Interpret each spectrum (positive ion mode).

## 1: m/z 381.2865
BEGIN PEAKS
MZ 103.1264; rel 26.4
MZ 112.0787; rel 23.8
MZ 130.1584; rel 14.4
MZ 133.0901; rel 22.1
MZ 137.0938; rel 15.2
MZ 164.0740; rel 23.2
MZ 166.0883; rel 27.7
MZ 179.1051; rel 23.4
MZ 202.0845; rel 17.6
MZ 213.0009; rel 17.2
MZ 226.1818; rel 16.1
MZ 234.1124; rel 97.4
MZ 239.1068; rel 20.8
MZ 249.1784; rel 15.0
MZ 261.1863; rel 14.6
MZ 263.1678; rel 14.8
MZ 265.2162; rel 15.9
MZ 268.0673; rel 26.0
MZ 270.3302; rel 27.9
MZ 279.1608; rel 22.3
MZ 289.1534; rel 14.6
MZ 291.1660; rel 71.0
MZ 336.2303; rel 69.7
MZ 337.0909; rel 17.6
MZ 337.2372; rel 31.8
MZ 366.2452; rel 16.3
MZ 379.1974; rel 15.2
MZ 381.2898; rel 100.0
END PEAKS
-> Neutral losses: C2H7N to 336.2303. Fragments with one fitting formula: 130.1584 C8H20N+. No formula scored well. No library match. Eluted at 11.0 min.

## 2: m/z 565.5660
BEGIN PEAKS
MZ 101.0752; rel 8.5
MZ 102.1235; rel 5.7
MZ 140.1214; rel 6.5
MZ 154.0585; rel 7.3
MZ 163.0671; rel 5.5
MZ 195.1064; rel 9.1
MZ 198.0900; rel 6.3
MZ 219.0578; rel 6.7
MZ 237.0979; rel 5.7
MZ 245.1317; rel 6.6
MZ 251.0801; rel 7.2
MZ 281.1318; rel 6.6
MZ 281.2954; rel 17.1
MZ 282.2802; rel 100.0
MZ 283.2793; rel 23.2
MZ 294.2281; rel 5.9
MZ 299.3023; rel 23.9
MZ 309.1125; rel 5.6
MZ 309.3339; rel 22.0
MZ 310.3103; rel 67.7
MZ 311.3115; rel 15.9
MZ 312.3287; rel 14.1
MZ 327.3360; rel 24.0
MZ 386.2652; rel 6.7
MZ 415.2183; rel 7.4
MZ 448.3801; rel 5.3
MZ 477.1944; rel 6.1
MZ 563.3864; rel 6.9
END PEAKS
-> [M+H]+ of C36H72N2O2; a weak lead is N-[2-(hexadecanoylamino)ethyl]octadecanamide, CCCCCCCCCCCCCCCCCC(=O)NCCNC(=O)CCCCCCCCCCCCCCC or something close to it. A better scan would help confirm this. (p = 0.69). Eluted at 13.6 min.
Candidates for C36H72N2O2 [M+H]+, with the chance of each: N-[2-(hexadecanoylamino)ethyl]octadecanamide, CCCCCCCCCCCCCCCCCC(=O)NCCNC(=O)CCCCCCCCCCCCCCC (69%); something else (31%)
Assigned peaks: 327.3360: C20H43N2O+; 312.3287: C20H42NO+; 310.3103: C20H40NO+; 299.3023: C18H39N2O+; 282.2802: C18H36NO+; 281.2954: C18H37N2+

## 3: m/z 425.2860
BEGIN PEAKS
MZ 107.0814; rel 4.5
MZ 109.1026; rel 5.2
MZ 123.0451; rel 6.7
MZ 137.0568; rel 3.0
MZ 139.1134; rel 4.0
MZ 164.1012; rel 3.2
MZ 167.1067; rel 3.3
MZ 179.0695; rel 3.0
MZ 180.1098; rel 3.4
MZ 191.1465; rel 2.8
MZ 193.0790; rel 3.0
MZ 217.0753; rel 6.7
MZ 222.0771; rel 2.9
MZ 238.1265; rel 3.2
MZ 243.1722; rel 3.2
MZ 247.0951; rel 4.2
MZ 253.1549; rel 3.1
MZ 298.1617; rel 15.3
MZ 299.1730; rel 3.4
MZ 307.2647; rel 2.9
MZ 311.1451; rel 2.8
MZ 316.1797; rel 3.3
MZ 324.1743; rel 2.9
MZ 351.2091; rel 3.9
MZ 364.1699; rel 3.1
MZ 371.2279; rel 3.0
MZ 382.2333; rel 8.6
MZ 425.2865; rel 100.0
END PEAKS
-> Fragments with one fitting formula: 139.1134 C9H15O+, 109.1026 C8H13+. No formula scored well. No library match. Eluted at 20.0 min.

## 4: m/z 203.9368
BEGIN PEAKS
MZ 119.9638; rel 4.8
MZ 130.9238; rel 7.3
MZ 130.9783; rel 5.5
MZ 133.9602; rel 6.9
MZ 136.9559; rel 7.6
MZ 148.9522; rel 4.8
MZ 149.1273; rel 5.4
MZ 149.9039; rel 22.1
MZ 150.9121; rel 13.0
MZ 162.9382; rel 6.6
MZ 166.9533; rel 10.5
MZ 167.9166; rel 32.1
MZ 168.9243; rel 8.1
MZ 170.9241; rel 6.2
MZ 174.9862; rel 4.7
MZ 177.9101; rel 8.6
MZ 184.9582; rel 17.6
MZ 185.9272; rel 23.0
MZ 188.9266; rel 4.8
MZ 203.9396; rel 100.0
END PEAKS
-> Neutral losses: H2O to 185.9272, 2 H2O to 167.9166, 3 H2O to 149.9039. No formula scored well. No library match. Eluted at 16.4 min.

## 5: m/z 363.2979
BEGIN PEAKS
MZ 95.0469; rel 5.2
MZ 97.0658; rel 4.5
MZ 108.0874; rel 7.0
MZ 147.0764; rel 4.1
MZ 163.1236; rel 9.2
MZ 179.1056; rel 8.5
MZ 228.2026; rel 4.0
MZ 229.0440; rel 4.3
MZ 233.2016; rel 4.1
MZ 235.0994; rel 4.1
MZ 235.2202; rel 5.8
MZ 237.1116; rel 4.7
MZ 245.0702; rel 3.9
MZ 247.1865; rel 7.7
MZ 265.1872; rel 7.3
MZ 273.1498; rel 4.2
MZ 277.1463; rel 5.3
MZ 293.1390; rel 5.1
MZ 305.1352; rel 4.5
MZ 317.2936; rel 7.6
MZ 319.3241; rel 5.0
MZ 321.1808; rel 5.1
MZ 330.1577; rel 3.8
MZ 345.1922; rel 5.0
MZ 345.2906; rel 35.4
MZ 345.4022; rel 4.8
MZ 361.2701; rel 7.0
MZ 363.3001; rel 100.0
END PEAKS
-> Ion formula probably C22H39N2O2+. A better scan would help confirm this. Eluted at 12.3 min.

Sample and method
Source given for the study: Colostethus panamansis
Instrument: maXis
Run details: medium: R2A broth; setting: ventral skin; extract: ethyl acetate
Study: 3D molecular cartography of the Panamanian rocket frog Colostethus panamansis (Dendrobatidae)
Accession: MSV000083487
